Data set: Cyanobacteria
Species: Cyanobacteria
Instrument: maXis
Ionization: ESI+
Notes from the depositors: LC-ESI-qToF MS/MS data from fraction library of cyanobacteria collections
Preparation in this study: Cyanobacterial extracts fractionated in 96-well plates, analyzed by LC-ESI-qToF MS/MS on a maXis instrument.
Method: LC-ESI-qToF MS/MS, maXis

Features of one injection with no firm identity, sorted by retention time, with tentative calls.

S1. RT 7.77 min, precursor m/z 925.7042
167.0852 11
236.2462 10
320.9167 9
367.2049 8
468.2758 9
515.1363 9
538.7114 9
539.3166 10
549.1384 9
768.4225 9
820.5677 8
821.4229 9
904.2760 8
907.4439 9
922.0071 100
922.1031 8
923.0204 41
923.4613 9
Best ion formula, uncertain: C52H98N2O9P+. Much of the strong signal is not assigned to this ion.

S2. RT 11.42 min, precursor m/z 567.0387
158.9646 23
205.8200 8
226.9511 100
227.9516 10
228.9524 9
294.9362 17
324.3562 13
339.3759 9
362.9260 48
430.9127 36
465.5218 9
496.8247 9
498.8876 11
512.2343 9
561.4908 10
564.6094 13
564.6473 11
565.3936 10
Likely inorganic or metal-containing ion. This scan alone may not settle the call.

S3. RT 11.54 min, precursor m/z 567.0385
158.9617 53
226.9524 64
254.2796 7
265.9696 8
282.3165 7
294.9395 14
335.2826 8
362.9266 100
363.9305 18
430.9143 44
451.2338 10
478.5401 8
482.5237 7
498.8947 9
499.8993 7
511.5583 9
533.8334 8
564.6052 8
Likely inorganic or metal-containing ion.

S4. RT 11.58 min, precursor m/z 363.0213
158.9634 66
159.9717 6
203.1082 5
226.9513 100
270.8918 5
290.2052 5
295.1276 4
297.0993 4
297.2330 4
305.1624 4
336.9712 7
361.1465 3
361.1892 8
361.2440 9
Likely inorganic or metal-containing ion.
